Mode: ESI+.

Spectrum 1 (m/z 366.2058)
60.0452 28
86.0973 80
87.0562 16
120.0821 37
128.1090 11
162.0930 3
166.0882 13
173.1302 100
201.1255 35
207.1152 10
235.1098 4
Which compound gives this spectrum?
Low-mass fragments fit 87.0562 C3H7N2O+, 86.0973 C5H12N+, 60.0452 C2H6NO+. Often a marker: 86.0973 (leucine or isoleucine immonium); isomers are possible. Eluted at 4.3 min.

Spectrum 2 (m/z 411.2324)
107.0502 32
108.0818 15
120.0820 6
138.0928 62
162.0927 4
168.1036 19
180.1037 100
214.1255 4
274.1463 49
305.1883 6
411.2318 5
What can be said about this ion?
Low-mass fragments fit 108.0818 C7H10N+, 107.0502 C7H7O+. Eluted at 4.3 min.

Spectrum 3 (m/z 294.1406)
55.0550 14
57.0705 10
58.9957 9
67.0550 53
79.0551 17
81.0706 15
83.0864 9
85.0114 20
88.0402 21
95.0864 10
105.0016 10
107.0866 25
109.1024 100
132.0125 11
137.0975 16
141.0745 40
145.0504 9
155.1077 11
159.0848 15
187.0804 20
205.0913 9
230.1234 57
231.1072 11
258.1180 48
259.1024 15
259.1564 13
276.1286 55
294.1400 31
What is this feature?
Mass differences fit H2O to 276.1286, H2O + NH3 to 259.1024, 2 H2O to 258.1180, CH2O2 + H2O to 230.1234. Low-mass fragments fit 88.0402 C3H6NO2+, 83.0864 C6H11+, 81.0706 C6H9+, 79.0551 C6H7+, 67.0550 C5H7+, 57.0705 C4H9+, 55.0550 C4H7+. Eluted at 4.3 min.

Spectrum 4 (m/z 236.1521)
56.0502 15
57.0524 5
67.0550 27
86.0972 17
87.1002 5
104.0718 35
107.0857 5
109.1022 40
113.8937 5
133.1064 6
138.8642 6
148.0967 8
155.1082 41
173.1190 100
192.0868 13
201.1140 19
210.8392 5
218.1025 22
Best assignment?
Mass differences fit H2O + NH3 to 201.1140. Low-mass fragments fit 86.0972 C5H12N+, 56.0502 C3H6N+. Often a marker: 86.0972 (leucine or isoleucine immonium); isomers are possible. Eluted at 4.3 min.

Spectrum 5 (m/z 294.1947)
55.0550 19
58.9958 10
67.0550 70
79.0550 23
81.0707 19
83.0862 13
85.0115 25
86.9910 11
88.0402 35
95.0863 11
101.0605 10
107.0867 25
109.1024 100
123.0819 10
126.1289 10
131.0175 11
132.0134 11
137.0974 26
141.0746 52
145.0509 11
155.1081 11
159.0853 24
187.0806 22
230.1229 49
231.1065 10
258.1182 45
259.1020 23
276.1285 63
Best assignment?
Low-mass fragments fit 101.0605 C5H9O2+, 95.0863 C7H11+, 88.0402 C3H6NO2+, 83.0862 C6H11+, 81.0707 C6H9+, 79.0550 C6H7+, 67.0550 C5H7+, 55.0550 C4H7+. Eluted at 4.3 min.

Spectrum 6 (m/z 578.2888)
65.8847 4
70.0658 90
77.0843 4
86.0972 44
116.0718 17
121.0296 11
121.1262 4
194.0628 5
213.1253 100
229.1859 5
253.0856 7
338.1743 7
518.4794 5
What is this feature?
Low-mass fragments fit 86.0972 C5H12N+, 70.0658 C4H8N+. Often a marker: 86.0972 (leucine or isoleucine immonium), 70.0658 (proline immonium); isomers are possible. Eluted at 4.3 min.

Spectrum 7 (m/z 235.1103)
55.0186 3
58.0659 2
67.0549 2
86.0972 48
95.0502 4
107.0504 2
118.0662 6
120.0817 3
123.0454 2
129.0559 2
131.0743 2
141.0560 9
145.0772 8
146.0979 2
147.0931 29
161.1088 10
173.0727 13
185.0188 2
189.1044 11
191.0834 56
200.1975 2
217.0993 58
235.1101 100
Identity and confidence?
Mass differences fit H2O to 217.0993, CH2O2 to 189.1044, C2H2O3 to 161.1088. Low-mass fragments fit 118.0662 C8H8N+, 95.0502 C6H7O+, 86.0972 C5H12N+, 55.0186 C3H3O+. Often a marker: 86.0972 (leucine or isoleucine immonium); isomers are possible. Eluted at 4.4 min.

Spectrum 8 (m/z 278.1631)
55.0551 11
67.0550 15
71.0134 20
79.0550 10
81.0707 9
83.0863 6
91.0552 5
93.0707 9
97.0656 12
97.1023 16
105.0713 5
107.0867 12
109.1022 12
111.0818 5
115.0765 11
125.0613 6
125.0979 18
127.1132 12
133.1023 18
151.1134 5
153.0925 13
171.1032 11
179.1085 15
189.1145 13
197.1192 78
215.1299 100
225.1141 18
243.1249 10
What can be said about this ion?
Low-mass fragments fit 133.1023 C10H13+, 109.1022 C8H13+, 97.1023 C7H13+, 97.0656 C6H9O+, 93.0707 C7H9+, 83.0863 C6H11+, 81.0707 C6H9+, 79.0550 C6H7+, 71.0134 C3H3O2+, 67.0550 C5H7+, 55.0551 C4H7+. Eluted at 4.4 min.

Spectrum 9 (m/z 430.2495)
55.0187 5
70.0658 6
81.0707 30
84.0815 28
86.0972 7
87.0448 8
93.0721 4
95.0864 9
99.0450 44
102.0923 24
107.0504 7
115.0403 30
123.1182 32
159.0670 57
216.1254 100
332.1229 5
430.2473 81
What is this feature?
Low-mass fragments fit 102.0923 C5H12NO+, 99.0450 C5H7O2+, 95.0864 C7H11+, 87.0448 C4H7O2+, 86.0972 C5H12N+, 84.0815 C5H10N+, 81.0707 C6H9+, 70.0658 C4H8N+. Often a marker: 84.0815 (lysine or pipecolate immonium); isomers are possible. Candidate ion formulas, none certain: C27H32N3O2+ (74% of fragment height). Eluted at 4.4 min.

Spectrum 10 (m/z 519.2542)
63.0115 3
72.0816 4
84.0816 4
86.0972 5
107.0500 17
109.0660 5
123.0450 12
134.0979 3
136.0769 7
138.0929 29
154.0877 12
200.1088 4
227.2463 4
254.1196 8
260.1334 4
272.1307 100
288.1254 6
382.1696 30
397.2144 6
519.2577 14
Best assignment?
Low-mass fragments fit 123.0450 C7H7O2+, 107.0500 C7H7O+, 86.0972 C5H12N+. Eluted at 4.4 min.

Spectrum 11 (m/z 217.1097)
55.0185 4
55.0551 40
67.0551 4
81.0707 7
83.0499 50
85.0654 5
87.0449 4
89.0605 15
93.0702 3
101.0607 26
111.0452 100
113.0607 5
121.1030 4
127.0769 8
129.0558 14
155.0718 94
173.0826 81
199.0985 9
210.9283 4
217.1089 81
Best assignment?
Low-mass fragments fit 101.0607 C5H9O2+, 89.0605 C4H9O2+, 85.0654 C5H9O+, 83.0499 C5H7O+, 81.0707 C6H9+, 55.0551 C4H7+. Often a marker: 89.0605 (polyethylene glycol unit); isomers are possible. Eluted at 4.4 min.

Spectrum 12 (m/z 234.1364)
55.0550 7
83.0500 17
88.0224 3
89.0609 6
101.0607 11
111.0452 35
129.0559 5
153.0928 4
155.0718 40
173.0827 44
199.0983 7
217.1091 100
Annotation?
Mass differences fit NH3 to 217.1091. Low-mass fragments fit 101.0607 C5H9O2+, 83.0500 C5H7O+, 55.0550 C4H7+. Eluted at 4.4 min.

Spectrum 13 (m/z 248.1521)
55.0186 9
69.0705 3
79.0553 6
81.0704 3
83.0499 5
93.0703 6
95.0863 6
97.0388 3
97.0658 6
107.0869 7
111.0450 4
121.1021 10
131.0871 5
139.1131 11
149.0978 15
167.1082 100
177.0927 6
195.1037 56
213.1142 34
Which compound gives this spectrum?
Mass differences fit H2O + NH3 to 213.1142. Low-mass fragments fit 97.0658 C6H9O+, 95.0863 C7H11+, 83.0499 C5H7O+, 55.0186 C3H3O+. Eluted at 4.4 min.

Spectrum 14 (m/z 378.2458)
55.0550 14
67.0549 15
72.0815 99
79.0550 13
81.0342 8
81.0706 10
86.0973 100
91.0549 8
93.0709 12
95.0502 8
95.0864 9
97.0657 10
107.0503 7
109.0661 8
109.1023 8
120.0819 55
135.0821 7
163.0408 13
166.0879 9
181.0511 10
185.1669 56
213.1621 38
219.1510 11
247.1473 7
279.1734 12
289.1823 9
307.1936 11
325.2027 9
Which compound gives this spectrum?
Low-mass fragments fit 97.0657 C6H9O+, 95.0864 C7H11+, 95.0502 C6H7O+, 93.0709 C7H9+, 91.0549 C7H7+, 86.0973 C5H12N+, 81.0706 C6H9+, 81.0342 C5H5O+, 79.0550 C6H7+, 72.0815 C4H10N+, 67.0549 C5H7+, 55.0550 C4H7+. Often a marker: 86.0973 (leucine or isoleucine immonium); isomers are possible. Eluted at 4.5 min.

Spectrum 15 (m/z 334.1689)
69.0706 4
79.0551 5 C6H7+
83.0495 4
91.0552 4 C7H7+
93.0708 4
97.0659 3
105.0710 6 C8H9+
107.0502 58 C7H7O+
122.0281 4
133.0662 57
145.0661 26
159.0816 7
161.0615 10
179.0724 5
187.0773 15
205.0875 17
228.0712 6
239.1082 6
263.1092 11 C15H19O2S+
281.1197 100 C15H21O3S+
316.8519 3
Which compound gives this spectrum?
Ion formula probably C15H28NO5S+. This spectrum alone may not be enough to confirm it. Eluted at 4.5 min.

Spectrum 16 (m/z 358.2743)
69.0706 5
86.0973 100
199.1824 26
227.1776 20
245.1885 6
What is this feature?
Candidate ion formulas, none certain: C23H36NO2+ (52% of fragment height). Top candidate: [M+H]+ of C23H35NO2. Assuming C23H36NO2+: fragments: 245.1885 C17H25O+, 86.0973 C5H12N+, 69.0706 C5H9+. Eluted at 4.5 min.

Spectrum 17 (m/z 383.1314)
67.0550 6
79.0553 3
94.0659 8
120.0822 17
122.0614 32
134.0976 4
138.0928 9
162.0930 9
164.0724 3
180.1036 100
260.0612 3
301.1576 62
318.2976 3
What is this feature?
Low-mass fragments fit 94.0659 C6H8N+, 67.0550 C5H7+. Eluted at 4.5 min.

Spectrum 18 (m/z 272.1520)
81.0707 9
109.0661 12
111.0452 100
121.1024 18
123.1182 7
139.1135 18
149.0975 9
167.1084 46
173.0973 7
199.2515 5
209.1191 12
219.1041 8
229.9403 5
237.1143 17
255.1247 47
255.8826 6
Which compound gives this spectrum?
Mass differences fit NH3 to 255.1247, H2O + NH3 to 237.1143. Low-mass fragments fit 81.0707 C6H9+. Eluted at 4.5 min.

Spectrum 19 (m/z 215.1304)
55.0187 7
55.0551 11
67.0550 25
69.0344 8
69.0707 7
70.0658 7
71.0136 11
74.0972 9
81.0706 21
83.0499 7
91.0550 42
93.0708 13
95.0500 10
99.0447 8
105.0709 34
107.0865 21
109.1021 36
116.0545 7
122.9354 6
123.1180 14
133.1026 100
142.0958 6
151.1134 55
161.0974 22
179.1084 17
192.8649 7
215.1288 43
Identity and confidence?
Mass differences fit 2 H2O to 179.1084, 3 H2O to 161.0974, CH2O2 + H2O to 151.1134. Low-mass fragments fit 109.1021 C8H13+, 107.0865 C8H11+, 99.0447 C5H7O2+, 95.0500 C6H7O+, 93.0708 C7H9+, 83.0499 C5H7O+, 81.0706 C6H9+, 74.0972 C4H12N+, 71.0136 C3H3O2+, 70.0658 C4H8N+, 69.0707 C5H9+, 69.0344 C4H5O+, 67.0550 C5H7+, 55.0551 C4H7+, 55.0187 C3H3O+. Eluted at 4.5 min.

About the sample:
Organism or sample type: Mus musculus
Acquired on: Q Exactive
Study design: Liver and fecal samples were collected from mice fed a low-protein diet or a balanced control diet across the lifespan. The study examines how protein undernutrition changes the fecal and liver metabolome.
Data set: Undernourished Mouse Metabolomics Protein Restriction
